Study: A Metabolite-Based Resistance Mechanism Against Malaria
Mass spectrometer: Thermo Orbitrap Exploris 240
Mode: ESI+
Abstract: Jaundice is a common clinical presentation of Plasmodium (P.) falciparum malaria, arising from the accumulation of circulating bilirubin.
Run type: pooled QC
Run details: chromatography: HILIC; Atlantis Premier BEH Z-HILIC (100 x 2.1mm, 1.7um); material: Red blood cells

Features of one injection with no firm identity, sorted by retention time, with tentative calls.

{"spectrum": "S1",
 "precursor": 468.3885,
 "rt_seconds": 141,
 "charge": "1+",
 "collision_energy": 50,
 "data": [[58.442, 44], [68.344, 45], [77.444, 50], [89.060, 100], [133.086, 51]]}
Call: Best ion formula, uncertain: C24H54NO7+. A better scan would help confirm this.
Possible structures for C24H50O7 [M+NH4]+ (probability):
- Hexaethylene glycol monododecyl ether, CCCCCCCCCCCCOCCOCCOCCOCCOCCOCCO (17%)
- other (83%)

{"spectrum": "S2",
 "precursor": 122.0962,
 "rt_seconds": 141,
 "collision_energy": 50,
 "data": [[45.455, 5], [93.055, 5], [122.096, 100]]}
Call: The ion is C8H12N+. A better scan would help confirm this.

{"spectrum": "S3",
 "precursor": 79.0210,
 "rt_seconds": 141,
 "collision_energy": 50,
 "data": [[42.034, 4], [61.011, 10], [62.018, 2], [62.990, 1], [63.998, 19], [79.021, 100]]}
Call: Likely Dimethyl sulfoxide, C[S+](C)[O-] (C2H6OS, [M+H]+).
Assigned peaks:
- 61.011 C2H5S+ (H2O lost)
- 79.021 C2H7OS+ (precursor)
Possible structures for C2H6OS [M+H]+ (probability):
- Dimethyl sulfoxide, C[S+](C)[O-] (89%)
- other (11%)

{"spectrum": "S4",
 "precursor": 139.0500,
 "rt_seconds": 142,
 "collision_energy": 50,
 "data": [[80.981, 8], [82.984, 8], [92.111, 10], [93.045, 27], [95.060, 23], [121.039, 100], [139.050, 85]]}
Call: Tentatively Urocanic acid, O=C(O)C=Cc1cnc[nH]1 (C6H6N2O2, [M+H]+). Class: Azoles.
Assigned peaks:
- 93.045 C5H5N2+ (CH2O2 lost)
- 95.060 C5H7N2+ (CO2 lost)
- 121.039 C6H5N2O+ (H2O lost)
- 139.050 C6H7N2O2+ (precursor)
Possible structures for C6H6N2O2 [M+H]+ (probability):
- Urocanic acid, O=C(O)C=Cc1cnc[nH]1 (65%)
- other (35%)

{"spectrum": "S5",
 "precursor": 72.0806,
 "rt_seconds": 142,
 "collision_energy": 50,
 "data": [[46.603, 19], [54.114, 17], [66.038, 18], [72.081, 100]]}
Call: Best ion formula, uncertain: C4H10N+. Another ion of the same compound would help confirm this.

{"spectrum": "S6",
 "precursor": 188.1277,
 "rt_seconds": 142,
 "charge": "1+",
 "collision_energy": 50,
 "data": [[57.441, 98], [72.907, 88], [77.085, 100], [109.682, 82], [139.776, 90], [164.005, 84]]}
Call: Best ion formula, uncertain: C9H18NO3+. A better scan would help confirm this. Much of the strong signal is not assigned to this ion.

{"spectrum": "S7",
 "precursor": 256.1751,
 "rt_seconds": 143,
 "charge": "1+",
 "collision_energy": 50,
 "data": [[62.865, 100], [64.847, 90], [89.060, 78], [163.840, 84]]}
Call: The ion is C10H26NO6+. Another ion of the same compound would help confirm this. Much of the strong signal is not assigned to this ion.

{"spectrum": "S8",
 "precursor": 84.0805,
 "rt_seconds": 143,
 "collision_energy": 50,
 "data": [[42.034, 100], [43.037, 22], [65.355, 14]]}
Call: The ion is C5H10N+. Possibly formed in the source.
Assigned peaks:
- 42.034 C2H4N+ (C3H6 lost)

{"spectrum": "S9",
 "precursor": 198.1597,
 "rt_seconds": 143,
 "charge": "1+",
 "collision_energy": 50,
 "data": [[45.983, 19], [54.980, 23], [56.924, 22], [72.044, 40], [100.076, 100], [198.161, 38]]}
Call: C10H20N3O+; most likely C10H19N3O as [M+H]+. No structure assigned.
Assigned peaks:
- 72.044 C3H6NO+
- 100.076 C5H10NO+ (C5H10N2 lost)
- 198.161 C10H20N3O+ (precursor)
Possible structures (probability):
- Diethylcarbamazine N-oxide, CCN(CC)C(=O)N1CC[N+](C)([O-])CC1 as [M+H-H2O]+ (6%)
- CCN(CC)C(=O)N1C=CN(C)CC1 as [M+H]+ (in silico) (4%)
- other (90%)

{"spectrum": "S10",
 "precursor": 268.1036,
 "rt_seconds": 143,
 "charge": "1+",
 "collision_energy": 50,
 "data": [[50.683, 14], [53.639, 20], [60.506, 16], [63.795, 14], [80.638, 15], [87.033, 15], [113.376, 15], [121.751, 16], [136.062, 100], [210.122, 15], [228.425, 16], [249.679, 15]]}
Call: The ion is C10H14N5O4+. Much of the strong signal is not assigned to this ion.

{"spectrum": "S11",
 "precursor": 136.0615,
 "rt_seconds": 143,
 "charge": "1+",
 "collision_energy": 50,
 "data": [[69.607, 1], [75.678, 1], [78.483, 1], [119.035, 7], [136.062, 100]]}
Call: The ion is C5H6N5+. A better scan would help confirm this.
Assigned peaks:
- 119.035 C5H3N4+ (NH3 lost)
- 136.062 C5H6N5+ (precursor)

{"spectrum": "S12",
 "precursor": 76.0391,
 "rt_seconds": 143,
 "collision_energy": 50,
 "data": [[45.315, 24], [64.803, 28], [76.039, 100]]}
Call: Best ion formula, uncertain: C2H6NO2+. A better scan would help confirm this.

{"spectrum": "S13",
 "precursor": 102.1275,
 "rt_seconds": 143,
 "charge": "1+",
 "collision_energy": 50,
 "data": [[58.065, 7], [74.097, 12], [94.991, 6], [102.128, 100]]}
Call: C6H16N+; most likely C6H15N as [M+H]+. No structure assigned. Class: Organonitrogen compounds.
Assigned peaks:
- 58.065 C3H8N+ (C3H8 lost)
- 74.097 C4H12N+ (C2H4 lost)
- 102.128 C6H16N+ (precursor)
Possible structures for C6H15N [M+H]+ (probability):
- Triethylamine, CCN(CC)CC (43%)
- hexylamine, CCCCCCN (15%)
- other (42%)

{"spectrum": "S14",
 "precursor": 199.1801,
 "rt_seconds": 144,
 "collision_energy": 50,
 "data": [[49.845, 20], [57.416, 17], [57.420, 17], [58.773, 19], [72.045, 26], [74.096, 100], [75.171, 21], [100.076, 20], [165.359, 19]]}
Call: C11H23N2O+; most likely C11H22N2O as [M+H]+. No structure assigned. Class: Organic carbonic acids and derivatives.
Assigned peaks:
- 72.045 C3H6NO+
- 74.096 C4H12N+
- 100.076 C5H10NO+ (C6H13N lost)
Possible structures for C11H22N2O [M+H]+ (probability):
- 3-cyclohexyl-1,1-diethylurea, CCN(CC)C(=O)NC1CCCCC1 (20%)
- other (80%)

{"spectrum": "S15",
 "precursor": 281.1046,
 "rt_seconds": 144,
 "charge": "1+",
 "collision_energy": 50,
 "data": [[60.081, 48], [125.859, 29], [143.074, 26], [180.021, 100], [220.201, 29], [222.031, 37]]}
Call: C14H18ClN2O2+; most likely C14H18ClN2O2 as [M]+. No structure assigned.
Assigned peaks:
- 60.081 C3H10N+
- 180.021 C9H7ClNO+
- 222.031 C11H9ClNO2+ (C3H9N lost)
Possible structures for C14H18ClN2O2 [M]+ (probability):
- C[N+](C)(C)C(Cc1c[nH]c2ccc(Cl)cc12)C(=O)O (in silico) (7%)
- C[N+](C)(C)C(Cc1c[nH]c2c(Cl)cccc12)C(=O)O (in silico) (5%)
- other (88%)

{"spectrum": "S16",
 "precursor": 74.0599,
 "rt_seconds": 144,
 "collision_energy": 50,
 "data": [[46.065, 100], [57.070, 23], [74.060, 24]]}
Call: C3H8NO+; most likely C3H7NO as [M+H]+. No structure assigned. The spectrum may be mixed.
Assigned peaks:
- 46.065 C2H8N+ (CO lost)
- 74.060 C3H8NO+ (precursor)
Possible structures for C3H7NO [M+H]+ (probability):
- Dimethylformamide, CN(C)C=O (49%)
- N-Methylacetamide, CNC(C)=O (11%)
- other (40%)

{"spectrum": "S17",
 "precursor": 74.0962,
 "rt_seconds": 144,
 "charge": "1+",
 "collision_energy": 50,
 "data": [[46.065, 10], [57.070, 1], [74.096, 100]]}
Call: The ion is C4H12N+. Class: Organonitrogen compounds. Possibly formed in the source.
Assigned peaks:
- 46.065 C2H8N+ (C2H4 lost)
- 57.070 C4H9+ (NH3 lost)
- 74.096 C4H12N+ (precursor)

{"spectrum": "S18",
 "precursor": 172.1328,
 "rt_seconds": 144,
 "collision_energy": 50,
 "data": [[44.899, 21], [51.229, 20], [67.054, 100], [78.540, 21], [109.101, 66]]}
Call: The ion is C9H18NO2+.
Assigned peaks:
- 67.054 C5H7+
- 109.101 C8H13+ (CH5NO2 lost)

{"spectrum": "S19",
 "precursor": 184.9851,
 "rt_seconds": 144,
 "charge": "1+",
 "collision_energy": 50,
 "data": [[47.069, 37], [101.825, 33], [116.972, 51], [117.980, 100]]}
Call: Likely inorganic or metal-containing ion. A better scan would help confirm this.

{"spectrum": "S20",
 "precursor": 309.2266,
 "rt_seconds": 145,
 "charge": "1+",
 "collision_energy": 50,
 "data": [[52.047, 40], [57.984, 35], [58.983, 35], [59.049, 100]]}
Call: Best ion formula, uncertain: C15H33O6+. Much of the strong signal is not assigned to this ion.

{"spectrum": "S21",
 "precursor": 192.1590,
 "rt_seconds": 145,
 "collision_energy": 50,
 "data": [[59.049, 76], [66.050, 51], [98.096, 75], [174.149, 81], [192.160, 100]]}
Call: Tentatively Triisopropanolamine, CC(O)CN(CC(C)O)CC(C)O or a related isomer (C9H21NO3, [M+H]+).
Assigned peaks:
- 59.049 C3H7O+
- 98.096 C6H12N+ (C3H10O3 lost)
- 174.149 C9H20NO2+ (H2O lost)
- 192.160 C9H22NO3+ (precursor)
Possible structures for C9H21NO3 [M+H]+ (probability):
- Triisopropanolamine, CC(O)CN(CC(C)O)CC(C)O (43%)
- other (57%)

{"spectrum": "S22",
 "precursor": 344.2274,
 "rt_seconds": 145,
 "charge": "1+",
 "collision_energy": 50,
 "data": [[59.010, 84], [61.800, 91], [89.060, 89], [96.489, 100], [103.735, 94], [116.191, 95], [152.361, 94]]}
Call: Best ion formula, uncertain: C14H34NO8+. A better scan would help confirm this. Much of the strong signal is not assigned to this ion.
